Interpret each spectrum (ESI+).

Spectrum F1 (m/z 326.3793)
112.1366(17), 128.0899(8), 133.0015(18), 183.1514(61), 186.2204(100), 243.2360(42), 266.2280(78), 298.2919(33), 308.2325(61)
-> Ion formula probably C22H48N+. Much of the strong signal is not assigned to this ion. Observed at 490 s.

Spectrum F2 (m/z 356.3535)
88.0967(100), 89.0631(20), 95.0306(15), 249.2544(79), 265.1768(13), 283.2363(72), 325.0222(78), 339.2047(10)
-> Ion formula C22H46NO2+; adduct and structure open. Much of the strong signal is not assigned to this ion. Observed at 495 s.

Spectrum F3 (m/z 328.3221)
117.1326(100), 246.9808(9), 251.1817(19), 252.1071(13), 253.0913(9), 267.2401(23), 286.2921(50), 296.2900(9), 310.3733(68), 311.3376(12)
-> Ion formula C20H42NO2+; adduct and structure open. Much of the strong signal is not assigned to this ion. Observed at 498 s.

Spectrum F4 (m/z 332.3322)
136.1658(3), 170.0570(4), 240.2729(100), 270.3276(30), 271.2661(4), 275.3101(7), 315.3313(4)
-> Ion formula C23H42N+; adduct and structure open. Much of the strong signal is not assigned to this ion. Observed at 498 s.

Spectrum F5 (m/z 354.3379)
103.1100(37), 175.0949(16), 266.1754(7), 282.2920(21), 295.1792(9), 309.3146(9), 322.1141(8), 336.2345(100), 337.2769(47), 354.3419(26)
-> Ion formula probably C22H44NO2+. This scan alone may not settle the call. Much of the strong signal is not assigned to this ion. Observed at 503 s.

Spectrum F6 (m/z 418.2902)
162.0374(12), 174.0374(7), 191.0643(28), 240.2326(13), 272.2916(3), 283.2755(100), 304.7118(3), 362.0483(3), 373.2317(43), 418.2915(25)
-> Neutral losses: C2H7N to 373.2317. Formula candidates: C24H40N3OS+, score 0.42. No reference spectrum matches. Observed at 503 s.

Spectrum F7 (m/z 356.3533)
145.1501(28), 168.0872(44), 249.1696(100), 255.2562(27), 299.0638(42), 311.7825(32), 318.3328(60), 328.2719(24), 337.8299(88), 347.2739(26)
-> Ion formula probably C22H46NO2+. Much of the strong signal is not assigned to this ion. Observed at 507 s.

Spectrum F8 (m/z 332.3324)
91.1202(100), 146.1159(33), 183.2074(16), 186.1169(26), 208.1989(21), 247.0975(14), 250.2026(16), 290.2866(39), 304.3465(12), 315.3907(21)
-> Ion formula probably C23H42N+. This scan alone may not settle the call. Much of the strong signal is not assigned to this ion. Observed at 511 s.

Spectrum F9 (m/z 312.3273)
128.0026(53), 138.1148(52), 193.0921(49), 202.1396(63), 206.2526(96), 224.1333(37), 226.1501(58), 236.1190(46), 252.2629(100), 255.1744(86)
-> Ion formula C20H42NO+; adduct and structure open. This scan alone may not settle the call. Much of the strong signal is not assigned to this ion. Observed at 512 s.

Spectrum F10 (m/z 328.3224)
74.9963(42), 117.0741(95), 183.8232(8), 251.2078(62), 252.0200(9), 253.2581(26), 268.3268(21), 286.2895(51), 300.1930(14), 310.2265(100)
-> Ion formula probably C20H42NO2+. Much of the strong signal is not assigned to this ion. Observed at 519 s.

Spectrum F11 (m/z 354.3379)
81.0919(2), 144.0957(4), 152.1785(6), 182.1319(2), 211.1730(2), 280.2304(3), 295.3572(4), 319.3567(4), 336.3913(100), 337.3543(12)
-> Ion formula C22H44NO2+; adduct and structure open. This scan alone may not settle the call. Much of the strong signal is not assigned to this ion. Observed at 523 s.

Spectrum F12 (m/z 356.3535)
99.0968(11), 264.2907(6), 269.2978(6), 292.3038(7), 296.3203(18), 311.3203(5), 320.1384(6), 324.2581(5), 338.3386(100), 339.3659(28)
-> Ion formula probably C22H46NO2+. Observed at 526 s.

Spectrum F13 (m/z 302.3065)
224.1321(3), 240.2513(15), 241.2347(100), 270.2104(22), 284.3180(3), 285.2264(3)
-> Ion formula probably C18H40NO2+. Much of the strong signal is not assigned to this ion. Observed at 527 s.

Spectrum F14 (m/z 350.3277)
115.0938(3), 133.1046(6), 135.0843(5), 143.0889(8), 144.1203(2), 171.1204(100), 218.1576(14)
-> Ion formula probably C19H44NO4+. This ion alone may not settle the call. Much of the strong signal is not assigned to this ion. Observed at 531 s.

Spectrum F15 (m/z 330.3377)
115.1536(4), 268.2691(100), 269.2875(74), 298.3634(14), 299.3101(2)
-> Ion formula C20H44NO2+; adduct and structure open. Much of the strong signal is not assigned to this ion. Observed at 533 s.

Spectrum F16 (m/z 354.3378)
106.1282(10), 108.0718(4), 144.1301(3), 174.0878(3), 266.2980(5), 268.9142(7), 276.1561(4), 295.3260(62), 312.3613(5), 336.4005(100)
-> Ion formula probably C22H44NO2+. Much of the strong signal is not assigned to this ion. Observed at 534 s.

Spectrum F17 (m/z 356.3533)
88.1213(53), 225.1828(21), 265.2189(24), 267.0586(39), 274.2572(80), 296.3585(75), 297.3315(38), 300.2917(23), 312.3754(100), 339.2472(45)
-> Ion formula probably C22H46NO2+. Much of the strong signal is not assigned to this ion. Observed at 536 s.

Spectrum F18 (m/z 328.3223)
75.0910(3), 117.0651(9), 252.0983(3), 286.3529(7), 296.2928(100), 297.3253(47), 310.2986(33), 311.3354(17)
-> Ion formula probably C20H42NO2+. Observed at 541 s.

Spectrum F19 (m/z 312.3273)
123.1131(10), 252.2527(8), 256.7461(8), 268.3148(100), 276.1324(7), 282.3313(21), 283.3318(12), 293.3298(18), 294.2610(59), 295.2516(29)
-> Ion formula probably C20H42NO+. This scan alone may not settle the call. Much of the strong signal is not assigned to this ion. Observed at 542 s.

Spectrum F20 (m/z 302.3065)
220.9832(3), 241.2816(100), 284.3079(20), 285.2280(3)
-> Ion formula C18H40NO2+; adduct and structure open. Much of the strong signal is not assigned to this ion. Observed at 547 s.

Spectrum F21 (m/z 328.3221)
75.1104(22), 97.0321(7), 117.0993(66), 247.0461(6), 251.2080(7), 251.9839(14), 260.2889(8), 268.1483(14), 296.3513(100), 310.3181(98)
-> Ion formula probably C20H42NO2+. Much of the strong signal is not assigned to this ion. Observed at 552 s.

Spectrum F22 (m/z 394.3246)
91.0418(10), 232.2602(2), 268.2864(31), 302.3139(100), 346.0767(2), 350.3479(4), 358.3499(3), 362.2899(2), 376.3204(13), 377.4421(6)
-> Ion formula C25H45ClN+; adduct and structure open. This scan alone may not settle the call. Much of the strong signal is not assigned to this ion. Observed at 552 s.

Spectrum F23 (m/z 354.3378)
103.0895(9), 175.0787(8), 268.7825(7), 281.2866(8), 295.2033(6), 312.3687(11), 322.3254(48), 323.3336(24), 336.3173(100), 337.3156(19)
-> Ion formula probably C22H44NO2+. Much of the strong signal is not assigned to this ion. Observed at 554 s.

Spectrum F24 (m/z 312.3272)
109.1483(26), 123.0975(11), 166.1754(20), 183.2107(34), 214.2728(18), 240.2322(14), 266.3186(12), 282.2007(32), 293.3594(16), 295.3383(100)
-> Ion formula probably C20H42NO+. This scan alone may not settle the call. Much of the strong signal is not assigned to this ion. Observed at 556 s.

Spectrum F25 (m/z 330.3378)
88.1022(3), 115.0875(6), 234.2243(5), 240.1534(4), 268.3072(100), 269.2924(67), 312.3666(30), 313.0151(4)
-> Ion formula probably C20H44NO2+. Much of the strong signal is not assigned to this ion. Observed at 558 s.

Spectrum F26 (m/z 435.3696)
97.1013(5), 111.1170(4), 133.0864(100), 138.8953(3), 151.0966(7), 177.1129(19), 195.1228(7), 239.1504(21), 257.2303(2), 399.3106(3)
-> Tentatively CCCCCCCCCCCCCCOCCOCCOCCOCCOCCO or a related isomer (C24H50O6, [M+H]+). Observed at 558 s.
Structure candidates for C24H50O6 [M+H]+, most likely first: CCCCCCCCCCCCCCOCCOCCOCCOCCOCCO 0.53; none of these 0.47
Fragment ions: 97.1013: C7H13+; 151.0966: C6H15O4+; 195.1228: C8H19O5+; 239.1504: C10H23O6+ (C14H28 lost)

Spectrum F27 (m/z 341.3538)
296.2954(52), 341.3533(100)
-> C21H45N2O+; most likely C21H44N2O as [M+H]+. No structure assigned. Observed at 559 s.
Structure candidates for C21H44N2O [M+H]+, most likely first: N-[3-(dimethylamino)propyl]hexadecanamide, CCCCCCCCCCCCCCCC(=O)NCCCN(C)C 0.48; N-[2-(dimethylamino)ethyl]heptadecanamide, CCCCCCCCCCCCCCCCC(=O)NCCN(C)C 0.08; N-[2-(dimethylamino)ethyl]-N-methylhexadecanamide, CCCCCCCCCCCCCCCC(=O)N(C)CCN(C)C 0.04; none of these 0.40
Fragment ions: 296.2954: C19H38NO+ (C2H7N lost); 341.3533: C21H45N2O+ precursor

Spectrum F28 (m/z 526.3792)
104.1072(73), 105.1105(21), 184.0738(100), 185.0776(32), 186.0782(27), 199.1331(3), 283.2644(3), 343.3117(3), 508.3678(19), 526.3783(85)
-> Ion formula C26H55NO7P+; adduct and structure open. The selected precursor is its M+2 isotope peak. Observed at 559 s.

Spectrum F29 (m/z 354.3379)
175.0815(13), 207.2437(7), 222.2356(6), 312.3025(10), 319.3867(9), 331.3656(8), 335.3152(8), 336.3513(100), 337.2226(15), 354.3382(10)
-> Ion formula probably C22H44NO2+. This scan alone may not settle the call. Much of the strong signal is not assigned to this ion. Observed at 563 s.

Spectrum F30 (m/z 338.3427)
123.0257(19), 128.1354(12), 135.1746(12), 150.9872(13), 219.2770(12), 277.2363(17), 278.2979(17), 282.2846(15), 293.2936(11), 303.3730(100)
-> Ion formula probably C22H44NO+. This scan alone may not settle the call. Much of the strong signal is not assigned to this ion. Observed at 564 s.

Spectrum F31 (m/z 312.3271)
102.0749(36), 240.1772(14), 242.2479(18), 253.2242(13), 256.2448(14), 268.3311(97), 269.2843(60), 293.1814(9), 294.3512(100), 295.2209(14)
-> Ion formula probably C20H42NO+. Much of the strong signal is not assigned to this ion. Observed at 567 s.

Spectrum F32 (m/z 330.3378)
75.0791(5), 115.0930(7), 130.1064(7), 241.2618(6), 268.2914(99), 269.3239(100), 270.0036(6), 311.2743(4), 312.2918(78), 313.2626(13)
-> Ion formula probably C20H44NO2+. This scan alone may not settle the call. Much of the strong signal is not assigned to this ion. Observed at 568 s.

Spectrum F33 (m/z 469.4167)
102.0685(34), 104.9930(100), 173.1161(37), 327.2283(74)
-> Ion formula C31H53N2O+; adduct and structure open. This scan alone may not settle the call. Observed at 568 s.

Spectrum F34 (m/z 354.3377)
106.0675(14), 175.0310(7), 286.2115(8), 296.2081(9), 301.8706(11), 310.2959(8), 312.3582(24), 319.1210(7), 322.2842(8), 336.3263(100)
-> C22H44NO2+; most likely C22H43NO2 as [M+H]+. No structure assigned. Observed at 573 s.
Fragment ions: 336.3263: C22H42NO+ (H2O lost)

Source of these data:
Organism: Homo sapiens
Acquired on: LTQ Orbitrap Velos
Study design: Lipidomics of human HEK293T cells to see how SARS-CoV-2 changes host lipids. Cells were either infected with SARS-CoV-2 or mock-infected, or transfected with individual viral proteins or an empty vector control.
Sample: strain: HEK293T; treatment: viral protein S plasmid; time: 48 h; material: cells
Data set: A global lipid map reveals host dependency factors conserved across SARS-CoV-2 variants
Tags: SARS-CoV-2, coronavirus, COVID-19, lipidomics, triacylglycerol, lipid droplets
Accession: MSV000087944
